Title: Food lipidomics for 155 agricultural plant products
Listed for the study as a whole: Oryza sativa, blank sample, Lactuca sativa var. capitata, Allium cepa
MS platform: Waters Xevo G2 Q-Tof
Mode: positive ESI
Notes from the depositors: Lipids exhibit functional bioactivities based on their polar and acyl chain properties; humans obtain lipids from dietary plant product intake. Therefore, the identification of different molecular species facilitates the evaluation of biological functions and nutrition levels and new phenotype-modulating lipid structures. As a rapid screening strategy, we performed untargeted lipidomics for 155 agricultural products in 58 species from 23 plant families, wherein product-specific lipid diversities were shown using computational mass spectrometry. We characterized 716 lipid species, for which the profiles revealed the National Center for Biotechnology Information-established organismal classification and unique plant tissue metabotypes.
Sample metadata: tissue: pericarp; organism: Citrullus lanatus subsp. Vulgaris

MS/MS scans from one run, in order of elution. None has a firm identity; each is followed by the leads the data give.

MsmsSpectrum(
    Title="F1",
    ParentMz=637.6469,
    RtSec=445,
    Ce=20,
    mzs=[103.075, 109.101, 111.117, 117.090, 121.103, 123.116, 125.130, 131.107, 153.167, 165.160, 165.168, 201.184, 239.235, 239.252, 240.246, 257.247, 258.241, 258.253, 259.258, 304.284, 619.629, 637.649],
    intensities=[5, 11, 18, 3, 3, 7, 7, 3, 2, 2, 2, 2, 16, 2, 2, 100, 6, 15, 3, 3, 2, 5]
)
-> Ranked ion formulas (unconfirmed): C42H85O3+ 0.75. Top candidate: [M+H]+ of C42H84O3. Under C42H85O3+: assigned ions: 257.247 C16H33O2+, 239.235 C16H31O+, 123.116 C9H15+, 111.117 C8H15+, 109.101 C8H13+, 103.075 C5H11O2+. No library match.

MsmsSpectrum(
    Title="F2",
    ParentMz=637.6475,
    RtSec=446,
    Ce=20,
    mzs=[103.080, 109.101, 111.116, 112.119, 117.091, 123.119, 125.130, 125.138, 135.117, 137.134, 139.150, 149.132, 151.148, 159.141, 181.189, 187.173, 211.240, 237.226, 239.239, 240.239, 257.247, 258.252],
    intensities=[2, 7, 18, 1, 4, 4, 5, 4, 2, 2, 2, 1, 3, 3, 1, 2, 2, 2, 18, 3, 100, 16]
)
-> Ranked ion formulas (unconfirmed): C42H85O3+ 0.75. Top candidate: [M+H]+ of C42H84O3. Under C42H85O3+: fragments: 257.247 C16H33O2+, 239.239 C16H31O+, 111.116 C8H15+, 109.101 C8H13+. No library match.

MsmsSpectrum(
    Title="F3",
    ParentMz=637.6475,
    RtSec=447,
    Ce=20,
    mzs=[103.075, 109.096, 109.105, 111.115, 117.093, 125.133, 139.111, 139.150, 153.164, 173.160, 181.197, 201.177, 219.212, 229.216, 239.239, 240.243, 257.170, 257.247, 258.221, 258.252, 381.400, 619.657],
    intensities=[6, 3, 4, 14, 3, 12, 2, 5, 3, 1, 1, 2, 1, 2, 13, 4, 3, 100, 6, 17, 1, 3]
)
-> Ranked ion formulas (unconfirmed): C42H85O3+ 0.69. Top candidate: [M+H]+ of C42H84O3. Under C42H85O3+: main product ions: 257.247 C16H33O2+, 239.239 C16H31O+, 139.150 C10H19+, 125.133 C9H17+, 103.075 C5H11O2+. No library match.

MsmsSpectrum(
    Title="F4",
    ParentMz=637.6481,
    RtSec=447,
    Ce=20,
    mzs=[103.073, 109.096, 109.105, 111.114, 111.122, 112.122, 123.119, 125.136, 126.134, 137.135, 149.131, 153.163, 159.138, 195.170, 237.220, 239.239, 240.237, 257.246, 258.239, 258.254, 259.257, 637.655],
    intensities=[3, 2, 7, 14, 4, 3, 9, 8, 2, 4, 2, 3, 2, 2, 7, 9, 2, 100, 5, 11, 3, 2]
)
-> Ranked ion formulas (unconfirmed): C42H85O3+ 0.63. Top candidate: [M+H]+ of C42H84O3. Under C42H85O3+: main product ions: 257.246 C16H33O2+, 239.239 C16H31O+, 237.220 C16H29O+. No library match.

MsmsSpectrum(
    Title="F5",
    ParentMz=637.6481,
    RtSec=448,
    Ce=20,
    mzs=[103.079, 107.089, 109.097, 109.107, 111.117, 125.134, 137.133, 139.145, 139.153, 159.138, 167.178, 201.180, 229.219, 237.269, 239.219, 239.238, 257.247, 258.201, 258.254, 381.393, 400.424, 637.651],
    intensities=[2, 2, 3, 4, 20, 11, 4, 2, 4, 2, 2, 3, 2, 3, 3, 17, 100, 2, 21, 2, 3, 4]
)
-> Ranked ion formulas (unconfirmed): C42H85O3+ 0.81. Top candidate: [M+H]+ of C42H84O3. Under C42H85O3+: main product ions: 257.247 C16H33O2+, 239.238 C16H31O+, 125.134 C9H17+, 111.117 C8H15+. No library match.

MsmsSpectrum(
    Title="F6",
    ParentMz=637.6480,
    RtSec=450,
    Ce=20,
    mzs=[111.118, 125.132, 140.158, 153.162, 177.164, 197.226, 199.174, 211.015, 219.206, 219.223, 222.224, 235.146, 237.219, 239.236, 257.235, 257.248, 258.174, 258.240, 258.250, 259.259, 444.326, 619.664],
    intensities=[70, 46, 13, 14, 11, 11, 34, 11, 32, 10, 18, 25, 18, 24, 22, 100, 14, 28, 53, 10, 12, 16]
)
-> By mass alone: 125.132 C9H17+, 111.118 C8H15+. No confident formula. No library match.

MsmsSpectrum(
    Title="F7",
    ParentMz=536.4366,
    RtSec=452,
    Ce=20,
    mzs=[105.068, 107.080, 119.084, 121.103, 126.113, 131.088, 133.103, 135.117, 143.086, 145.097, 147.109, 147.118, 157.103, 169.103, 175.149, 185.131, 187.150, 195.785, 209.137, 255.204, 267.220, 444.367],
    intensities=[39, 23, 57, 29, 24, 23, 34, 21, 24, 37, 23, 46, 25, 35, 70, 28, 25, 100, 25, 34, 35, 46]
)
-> By mass alone: 143.086 C11H11+, 121.103 C9H13+, 107.080 C3H11N2O2+. No confident formula. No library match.

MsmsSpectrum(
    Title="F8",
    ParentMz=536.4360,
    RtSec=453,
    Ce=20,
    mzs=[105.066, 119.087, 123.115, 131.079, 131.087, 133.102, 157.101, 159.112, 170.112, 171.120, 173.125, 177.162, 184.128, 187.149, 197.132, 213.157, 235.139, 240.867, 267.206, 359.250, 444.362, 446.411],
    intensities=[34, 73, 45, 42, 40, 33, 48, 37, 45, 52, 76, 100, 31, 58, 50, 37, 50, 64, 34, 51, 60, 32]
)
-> By mass alone: 133.102 C10H13+. No confident formula. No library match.

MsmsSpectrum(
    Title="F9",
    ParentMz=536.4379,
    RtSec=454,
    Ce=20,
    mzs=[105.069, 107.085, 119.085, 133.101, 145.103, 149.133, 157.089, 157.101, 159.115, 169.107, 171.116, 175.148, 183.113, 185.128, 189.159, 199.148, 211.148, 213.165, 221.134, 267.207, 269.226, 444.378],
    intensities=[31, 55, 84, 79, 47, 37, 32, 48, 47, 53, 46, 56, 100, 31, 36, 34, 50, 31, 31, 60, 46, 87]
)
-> By mass alone: 149.133 C11H17+. No confident formula. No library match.

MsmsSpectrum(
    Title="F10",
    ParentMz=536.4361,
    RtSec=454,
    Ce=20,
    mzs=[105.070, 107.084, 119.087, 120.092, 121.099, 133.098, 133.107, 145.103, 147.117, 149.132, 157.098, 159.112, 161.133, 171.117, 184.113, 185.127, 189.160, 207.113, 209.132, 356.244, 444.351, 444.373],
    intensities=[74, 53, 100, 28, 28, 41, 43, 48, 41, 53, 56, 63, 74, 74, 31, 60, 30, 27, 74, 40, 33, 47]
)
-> By mass alone: 105.070 C8H9+. No confident formula. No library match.

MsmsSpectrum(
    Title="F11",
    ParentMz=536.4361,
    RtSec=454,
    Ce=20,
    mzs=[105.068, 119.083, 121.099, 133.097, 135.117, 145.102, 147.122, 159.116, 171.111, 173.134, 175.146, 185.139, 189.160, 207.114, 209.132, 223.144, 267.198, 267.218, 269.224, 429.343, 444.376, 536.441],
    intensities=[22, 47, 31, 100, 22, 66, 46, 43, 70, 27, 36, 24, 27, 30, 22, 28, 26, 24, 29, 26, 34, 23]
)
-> By mass alone: 145.102 C11H13+. No confident formula. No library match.

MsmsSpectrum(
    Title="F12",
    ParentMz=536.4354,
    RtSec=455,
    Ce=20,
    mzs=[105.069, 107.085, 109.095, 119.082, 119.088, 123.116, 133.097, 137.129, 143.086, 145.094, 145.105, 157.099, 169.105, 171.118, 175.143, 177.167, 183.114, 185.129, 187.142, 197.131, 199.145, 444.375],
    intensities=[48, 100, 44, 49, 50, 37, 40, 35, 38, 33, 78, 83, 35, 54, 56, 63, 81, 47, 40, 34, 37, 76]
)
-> By mass alone: 143.086 C11H11+. No confident formula. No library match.

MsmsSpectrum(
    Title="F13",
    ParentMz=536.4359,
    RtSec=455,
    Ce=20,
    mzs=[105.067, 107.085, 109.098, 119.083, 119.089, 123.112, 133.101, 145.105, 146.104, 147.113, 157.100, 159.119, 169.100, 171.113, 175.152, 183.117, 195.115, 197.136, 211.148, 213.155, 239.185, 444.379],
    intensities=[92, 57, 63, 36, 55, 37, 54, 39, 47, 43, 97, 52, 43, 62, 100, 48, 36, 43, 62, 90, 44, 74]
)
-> No confident formula. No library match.

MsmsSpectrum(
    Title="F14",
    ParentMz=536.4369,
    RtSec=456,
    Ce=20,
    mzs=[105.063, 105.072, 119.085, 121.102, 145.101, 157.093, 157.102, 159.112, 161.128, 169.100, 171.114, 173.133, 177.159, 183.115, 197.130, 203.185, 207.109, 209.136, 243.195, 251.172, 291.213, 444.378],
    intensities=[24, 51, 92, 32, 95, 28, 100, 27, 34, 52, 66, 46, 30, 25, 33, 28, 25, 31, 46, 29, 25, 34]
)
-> By mass alone: 121.102 C9H13+. No confident formula. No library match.

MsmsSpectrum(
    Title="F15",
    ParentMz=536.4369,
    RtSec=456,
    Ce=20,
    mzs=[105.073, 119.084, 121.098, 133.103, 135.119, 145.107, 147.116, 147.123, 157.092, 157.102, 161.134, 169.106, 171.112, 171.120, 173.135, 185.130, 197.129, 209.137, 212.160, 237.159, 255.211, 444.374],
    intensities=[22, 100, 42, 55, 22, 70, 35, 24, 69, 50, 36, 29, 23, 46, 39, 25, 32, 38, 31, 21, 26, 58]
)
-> By mass alone: 147.123 C5H15N4O+. No confident formula. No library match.

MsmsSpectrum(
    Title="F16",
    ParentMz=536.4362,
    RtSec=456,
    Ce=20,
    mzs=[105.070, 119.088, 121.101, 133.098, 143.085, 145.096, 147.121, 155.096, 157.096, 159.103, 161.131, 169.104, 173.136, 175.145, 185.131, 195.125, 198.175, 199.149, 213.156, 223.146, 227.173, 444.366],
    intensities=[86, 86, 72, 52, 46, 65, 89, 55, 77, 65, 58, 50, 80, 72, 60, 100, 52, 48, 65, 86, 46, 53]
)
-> By mass alone: 145.096 C6H13N2O2+, 105.070 C8H9+. No confident formula. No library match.

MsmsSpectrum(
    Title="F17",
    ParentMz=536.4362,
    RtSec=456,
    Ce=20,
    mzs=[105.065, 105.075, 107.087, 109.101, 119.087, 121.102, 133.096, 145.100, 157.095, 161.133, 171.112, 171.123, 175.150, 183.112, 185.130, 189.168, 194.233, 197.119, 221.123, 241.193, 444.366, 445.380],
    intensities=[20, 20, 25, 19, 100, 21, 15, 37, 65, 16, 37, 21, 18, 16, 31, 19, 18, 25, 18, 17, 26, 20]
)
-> By mass alone: 133.096 C5H13N2O2+, 121.102 C9H13+, 107.087 C8H11+. No confident formula. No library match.

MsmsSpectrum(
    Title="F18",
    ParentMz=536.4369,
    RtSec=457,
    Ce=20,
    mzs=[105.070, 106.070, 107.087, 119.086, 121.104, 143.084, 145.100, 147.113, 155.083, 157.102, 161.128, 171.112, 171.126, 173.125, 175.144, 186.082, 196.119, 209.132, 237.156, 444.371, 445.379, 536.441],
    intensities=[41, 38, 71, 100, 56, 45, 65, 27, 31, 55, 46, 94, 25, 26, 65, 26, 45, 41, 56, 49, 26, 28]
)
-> By mass alone: 157.102 C12H13+, 119.086 C9H11+. No confident formula. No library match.

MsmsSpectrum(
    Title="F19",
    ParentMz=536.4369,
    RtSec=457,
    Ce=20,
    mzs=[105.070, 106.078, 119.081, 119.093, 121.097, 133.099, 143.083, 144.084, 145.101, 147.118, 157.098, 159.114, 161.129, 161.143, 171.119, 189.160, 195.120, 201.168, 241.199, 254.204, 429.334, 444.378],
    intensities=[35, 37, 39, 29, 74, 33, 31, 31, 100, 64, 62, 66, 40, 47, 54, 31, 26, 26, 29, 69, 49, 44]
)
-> No confident formula. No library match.

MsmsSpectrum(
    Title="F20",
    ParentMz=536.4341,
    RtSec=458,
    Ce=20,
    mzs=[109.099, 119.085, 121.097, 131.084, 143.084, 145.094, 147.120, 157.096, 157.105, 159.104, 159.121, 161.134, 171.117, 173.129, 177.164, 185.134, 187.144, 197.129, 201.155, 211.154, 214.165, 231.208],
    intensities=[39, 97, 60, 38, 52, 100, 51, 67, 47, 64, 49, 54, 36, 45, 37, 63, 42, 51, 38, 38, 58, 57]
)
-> No confident formula. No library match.

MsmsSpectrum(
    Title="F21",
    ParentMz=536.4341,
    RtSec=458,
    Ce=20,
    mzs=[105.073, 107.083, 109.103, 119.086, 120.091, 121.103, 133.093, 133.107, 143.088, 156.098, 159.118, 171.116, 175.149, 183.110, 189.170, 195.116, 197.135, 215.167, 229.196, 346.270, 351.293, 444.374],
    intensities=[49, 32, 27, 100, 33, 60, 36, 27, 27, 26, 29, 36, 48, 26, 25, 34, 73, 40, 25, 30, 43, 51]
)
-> By mass alone: 119.086 C9H11+. No confident formula. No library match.

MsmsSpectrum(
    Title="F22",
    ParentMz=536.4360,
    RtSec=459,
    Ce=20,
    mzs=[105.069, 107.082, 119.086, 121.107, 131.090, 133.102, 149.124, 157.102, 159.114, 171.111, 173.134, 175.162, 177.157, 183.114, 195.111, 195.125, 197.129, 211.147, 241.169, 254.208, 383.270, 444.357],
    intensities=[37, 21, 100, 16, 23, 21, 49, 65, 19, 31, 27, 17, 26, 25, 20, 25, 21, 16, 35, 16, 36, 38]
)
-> By mass alone: 119.086 C9H11+. No confident formula. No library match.
